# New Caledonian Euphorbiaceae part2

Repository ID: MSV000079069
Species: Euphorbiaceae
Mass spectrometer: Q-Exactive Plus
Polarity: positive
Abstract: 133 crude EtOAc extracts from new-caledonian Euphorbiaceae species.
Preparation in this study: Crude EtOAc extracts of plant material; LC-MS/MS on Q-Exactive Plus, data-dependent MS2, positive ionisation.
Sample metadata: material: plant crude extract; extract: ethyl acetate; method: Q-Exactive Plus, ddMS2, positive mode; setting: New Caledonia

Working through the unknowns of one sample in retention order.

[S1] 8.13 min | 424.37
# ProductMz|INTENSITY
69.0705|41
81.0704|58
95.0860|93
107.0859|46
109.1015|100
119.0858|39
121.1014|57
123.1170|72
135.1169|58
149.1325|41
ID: Small ions: 149.1325 C11H17+, 119.0858 C9H11+, 109.1015 C8H13+, 107.0859 C8H11+, 95.0860 C7H11+, 81.0704 C6H9+. No confident formula. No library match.

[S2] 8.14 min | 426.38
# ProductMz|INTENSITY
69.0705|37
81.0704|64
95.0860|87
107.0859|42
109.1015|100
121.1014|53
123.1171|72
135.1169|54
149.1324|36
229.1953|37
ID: Small ions: 149.1324 C11H17+, 109.1015 C8H13+, 107.0859 C8H11+, 95.0860 C7H11+, 81.0704 C6H9+. No confident formula. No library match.

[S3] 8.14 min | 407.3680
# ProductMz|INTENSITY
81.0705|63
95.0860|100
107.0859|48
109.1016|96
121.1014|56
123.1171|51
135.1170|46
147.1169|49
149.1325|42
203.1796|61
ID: Small ions: 149.1325 C11H17+, 109.1016 C8H13+, 107.0859 C8H11+, 95.0860 C7H11+, 81.0705 C6H9+. No confident formula. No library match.

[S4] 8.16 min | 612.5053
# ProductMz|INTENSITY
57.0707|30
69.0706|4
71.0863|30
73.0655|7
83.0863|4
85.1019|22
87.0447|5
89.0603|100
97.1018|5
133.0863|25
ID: Small ions: 89.0603 C4H9O2+, 87.0447 C4H7O2+. Possible markers: 89.0603 (polyethylene glycol unit). No confident formula. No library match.

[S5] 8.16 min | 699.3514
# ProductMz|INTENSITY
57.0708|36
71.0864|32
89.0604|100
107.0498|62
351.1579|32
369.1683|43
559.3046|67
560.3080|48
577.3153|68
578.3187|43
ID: Small ions: 107.0498 C7H7O+. No confident formula. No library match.

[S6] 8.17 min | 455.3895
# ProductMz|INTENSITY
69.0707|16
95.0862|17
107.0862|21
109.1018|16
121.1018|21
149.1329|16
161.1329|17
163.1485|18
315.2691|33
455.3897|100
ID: Small ions: 163.1485 C12H19+, 161.1329 C12H17+, 149.1329 C11H17+, 109.1018 C8H13+. No confident formula. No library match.

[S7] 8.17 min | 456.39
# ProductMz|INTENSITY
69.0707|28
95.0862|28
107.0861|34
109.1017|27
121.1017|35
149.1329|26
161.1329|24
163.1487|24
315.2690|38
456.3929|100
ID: Small ions: 163.1487 C12H19+, 161.1329 C12H17+, 149.1329 C11H17+, 109.1017 C8H13+, 107.0861 C8H11+. No confident formula. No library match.

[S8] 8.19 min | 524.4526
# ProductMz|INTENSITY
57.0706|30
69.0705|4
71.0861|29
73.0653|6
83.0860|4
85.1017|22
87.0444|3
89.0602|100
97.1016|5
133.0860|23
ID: Small ions: 89.0602 C4H9O2+, 85.1017 C6H13+, 73.0653 C4H9O+, 71.0861 C5H11+. Possible markers: 89.0602 (polyethylene glycol unit). No confident formula. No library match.

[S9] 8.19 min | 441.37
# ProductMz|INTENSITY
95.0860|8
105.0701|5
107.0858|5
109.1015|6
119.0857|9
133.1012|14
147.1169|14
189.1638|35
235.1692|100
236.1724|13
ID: Small ions: 119.0857 C9H11+, 109.1015 C8H13+, 105.0701 C8H9+, 95.0860 C7H11+. No confident formula. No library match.

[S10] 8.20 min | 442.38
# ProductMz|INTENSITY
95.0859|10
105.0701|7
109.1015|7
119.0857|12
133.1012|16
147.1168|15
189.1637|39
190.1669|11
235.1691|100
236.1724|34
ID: Small ions: 119.0857 C9H11+, 109.1015 C8H13+, 105.0701 C8H9+, 95.0859 C7H11+. No confident formula. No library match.

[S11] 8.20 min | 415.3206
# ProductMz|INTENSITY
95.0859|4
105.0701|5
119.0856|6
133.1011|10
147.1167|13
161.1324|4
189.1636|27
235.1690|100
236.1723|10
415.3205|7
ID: Small ions: 119.0856 C9H11+. No confident formula. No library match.

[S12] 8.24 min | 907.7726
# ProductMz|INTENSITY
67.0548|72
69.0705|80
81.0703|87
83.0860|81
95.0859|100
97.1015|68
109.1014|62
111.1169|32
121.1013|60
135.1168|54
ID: Small ions: 111.1169 C8H15+, 109.1014 C8H13+, 97.1015 C7H13+, 95.0859 C7H11+, 83.0860 C6H11+, 81.0703 C6H9+, 69.0705 C5H9+, 67.0548 C5H7+. No confident formula. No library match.

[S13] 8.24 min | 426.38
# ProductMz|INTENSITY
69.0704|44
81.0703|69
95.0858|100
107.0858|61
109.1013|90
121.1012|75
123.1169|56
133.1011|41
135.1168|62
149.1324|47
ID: Small ions: 149.1324 C11H17+, 109.1013 C8H13+, 107.0858 C8H11+, 95.0858 C7H11+, 81.0703 C6H9+, 69.0704 C5H9+. No confident formula. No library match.

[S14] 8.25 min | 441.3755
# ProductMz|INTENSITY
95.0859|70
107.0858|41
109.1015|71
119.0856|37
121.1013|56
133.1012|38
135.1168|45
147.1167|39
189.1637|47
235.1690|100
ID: Small ions: 119.0856 C9H11+, 109.1015 C8H13+, 107.0858 C8H11+, 95.0859 C7H11+. No confident formula. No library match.

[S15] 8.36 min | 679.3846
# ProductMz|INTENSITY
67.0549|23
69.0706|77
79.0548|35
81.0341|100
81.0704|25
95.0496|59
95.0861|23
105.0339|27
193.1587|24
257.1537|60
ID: Small ions: 95.0861 C7H11+, 95.0496 C6H7O+, 81.0704 C6H9+, 81.0341 C5H5O+, 79.0548 C6H7+. No confident formula. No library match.
